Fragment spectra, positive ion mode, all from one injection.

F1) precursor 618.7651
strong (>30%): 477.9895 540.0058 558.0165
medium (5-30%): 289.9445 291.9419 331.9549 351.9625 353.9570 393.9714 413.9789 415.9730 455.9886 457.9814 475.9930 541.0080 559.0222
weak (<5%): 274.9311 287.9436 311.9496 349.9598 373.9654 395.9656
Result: Reads as inorganic or metal-containing ion. RT = 210 s

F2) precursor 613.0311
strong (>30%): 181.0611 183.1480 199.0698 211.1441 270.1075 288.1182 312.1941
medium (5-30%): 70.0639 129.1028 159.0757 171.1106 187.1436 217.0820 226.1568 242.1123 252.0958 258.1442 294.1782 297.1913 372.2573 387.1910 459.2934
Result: Fragments with one fitting formula: 159.0757 C6H11N2O3+, 129.1028 C6H13N2O+. RT = 241 s

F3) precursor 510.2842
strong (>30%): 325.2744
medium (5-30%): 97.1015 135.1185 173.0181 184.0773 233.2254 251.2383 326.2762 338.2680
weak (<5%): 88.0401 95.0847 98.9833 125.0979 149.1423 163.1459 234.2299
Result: Likely the lipid LPS 17:1 (C23H44NO9P, [M+H]+). RT = 398 s.
Peak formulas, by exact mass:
- m/z 88.0401 C3H6NO2+
- m/z 97.1015 C7H13+
- m/z 233.2254 C17H29+
- m/z 325.2744 C20H37O3+
- m/z 338.2680 C20H36NO3+

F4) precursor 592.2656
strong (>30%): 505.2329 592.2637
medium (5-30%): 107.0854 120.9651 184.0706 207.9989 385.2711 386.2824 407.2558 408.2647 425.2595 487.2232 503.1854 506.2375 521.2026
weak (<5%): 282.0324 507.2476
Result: Tentatively the lipid LPS 22:6 (C28H44NO9P, [M+Na]+). RT = 402 s.
Peak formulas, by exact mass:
- m/z 107.0854 C8H11+
- m/z 592.2637 precursor

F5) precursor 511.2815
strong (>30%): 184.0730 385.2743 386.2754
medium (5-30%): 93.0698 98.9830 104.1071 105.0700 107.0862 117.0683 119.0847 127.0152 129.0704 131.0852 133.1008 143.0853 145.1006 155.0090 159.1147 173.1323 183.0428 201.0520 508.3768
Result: Fragments with one fitting formula: 173.1323 C13H17+, 145.1006 C11H13+, 143.0853 C11H11+, 133.1008 C10H13+, 131.0852 C10H11+, 129.0704 C10H9+, 119.0847 C9H11+, 105.0700 C8H9+, 104.1071 C5H14NO+, 93.0698 C7H9+. RT = 442 s

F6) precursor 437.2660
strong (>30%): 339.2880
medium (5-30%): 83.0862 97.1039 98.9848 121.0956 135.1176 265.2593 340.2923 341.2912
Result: Likely formula C21H41O7P ([M+H]+, ion C21H42O7P+). Likely class: Glycerophospholipids. RT = 449 s.
Peak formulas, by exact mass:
- m/z 83.0862 C6H11+
- m/z 98.9848 H4O4P+
- m/z 339.2880 C21H39O3+ loss of H3PO4

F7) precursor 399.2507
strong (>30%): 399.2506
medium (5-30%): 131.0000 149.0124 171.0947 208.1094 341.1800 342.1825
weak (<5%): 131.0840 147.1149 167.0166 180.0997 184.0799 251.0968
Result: Ion formula C23H36NaO4+; adduct and structure open. Another ion of the same compound would help confirm this. RT = 463 s

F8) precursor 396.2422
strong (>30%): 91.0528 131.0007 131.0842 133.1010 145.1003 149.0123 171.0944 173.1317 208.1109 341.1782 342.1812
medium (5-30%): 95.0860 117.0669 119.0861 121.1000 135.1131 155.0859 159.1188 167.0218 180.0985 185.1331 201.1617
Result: Fragments with one fitting formula: 173.1317 C13H17+, 155.0859 C12H11+, 145.1003 C11H13+, 133.1010 C10H13+, 121.1000 C9H13+, 119.0861 C9H11+, 95.0860 C7H11+. RT = 463 s

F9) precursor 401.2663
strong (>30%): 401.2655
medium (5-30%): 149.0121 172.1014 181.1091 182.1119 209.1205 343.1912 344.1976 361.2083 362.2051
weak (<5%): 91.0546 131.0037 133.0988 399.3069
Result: Ion formula probably C23H38NaO4+. This scan alone may not settle the call. RT = 486 s

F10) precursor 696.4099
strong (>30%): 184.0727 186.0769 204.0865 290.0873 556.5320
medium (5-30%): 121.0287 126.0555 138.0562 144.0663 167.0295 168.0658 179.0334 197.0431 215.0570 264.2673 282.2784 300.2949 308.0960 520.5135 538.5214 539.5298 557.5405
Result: Fragments with one fitting formula: 168.0658 C8H10NO3+, 126.0555 C6H8NO2+. RT = 569 s

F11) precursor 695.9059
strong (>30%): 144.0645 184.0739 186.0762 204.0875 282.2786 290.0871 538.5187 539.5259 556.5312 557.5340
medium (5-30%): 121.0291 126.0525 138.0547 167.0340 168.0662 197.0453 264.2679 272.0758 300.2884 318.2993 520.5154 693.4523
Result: Fragments with one fitting formula: 144.0645 C6H10NO3+. RT = 571 s

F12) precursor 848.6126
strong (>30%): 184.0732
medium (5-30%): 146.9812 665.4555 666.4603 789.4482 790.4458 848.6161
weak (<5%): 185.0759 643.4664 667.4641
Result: Ion formula probably C49H87NO8P+. RT = 579 s.
Peak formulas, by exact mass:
- m/z 643.4664 C36H68O7P+
- m/z 665.4555 C38H66O7P+
- m/z 848.6161 precursor

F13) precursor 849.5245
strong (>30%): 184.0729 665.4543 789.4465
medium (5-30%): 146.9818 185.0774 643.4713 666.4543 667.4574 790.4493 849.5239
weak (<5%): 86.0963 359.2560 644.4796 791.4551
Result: Ion formula probably C48H76NNaO8P+. The selected precursor is its M+1 isotope peak. RT = 581 s

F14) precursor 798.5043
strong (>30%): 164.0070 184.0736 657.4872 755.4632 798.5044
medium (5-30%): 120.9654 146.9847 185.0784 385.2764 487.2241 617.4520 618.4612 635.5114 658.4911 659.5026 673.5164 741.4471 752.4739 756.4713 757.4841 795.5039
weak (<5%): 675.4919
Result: Ion formula probably C44H74NNaO8P+. RT = 637 s.
Peak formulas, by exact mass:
- m/z 146.9847 C4H4O4P+
- m/z 164.0070 C2H8NNaO4P+
- m/z 385.2764 C28H35N+•
- m/z 487.2241 C27H36O6P+
- m/z 741.4471 C41H67NaO8P+ loss of C3H7N
- m/z 755.4632 C42H69NaO8P+ loss of C2H5N
- m/z 756.4713 C42H70NaO8P+•
- m/z 798.5044 precursor

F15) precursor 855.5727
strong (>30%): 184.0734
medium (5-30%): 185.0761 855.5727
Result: Tentatively the lipid PC 42:10 (C50H80NO8P, [M+H]+). The selected precursor is its M+1 isotope peak. RT = 653 s

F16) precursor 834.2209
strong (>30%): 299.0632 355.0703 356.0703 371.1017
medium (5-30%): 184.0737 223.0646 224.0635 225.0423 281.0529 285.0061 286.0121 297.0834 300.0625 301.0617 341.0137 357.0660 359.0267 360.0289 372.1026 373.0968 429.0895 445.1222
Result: Reads as siloxane background ion. RT = 707 s

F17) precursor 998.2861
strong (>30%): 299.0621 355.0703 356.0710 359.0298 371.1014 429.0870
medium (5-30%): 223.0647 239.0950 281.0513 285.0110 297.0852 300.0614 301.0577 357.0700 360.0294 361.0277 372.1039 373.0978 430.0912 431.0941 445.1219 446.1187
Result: Reads as siloxane background ion. RT = 715 s

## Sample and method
Source given for the study: food metagenome
MS platform: maXis
Study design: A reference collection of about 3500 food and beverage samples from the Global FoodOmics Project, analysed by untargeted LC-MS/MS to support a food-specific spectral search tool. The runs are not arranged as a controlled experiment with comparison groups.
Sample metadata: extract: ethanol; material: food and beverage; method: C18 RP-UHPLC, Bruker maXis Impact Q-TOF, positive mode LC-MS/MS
Project: Global Foodomics dataset 3500
Tags: food
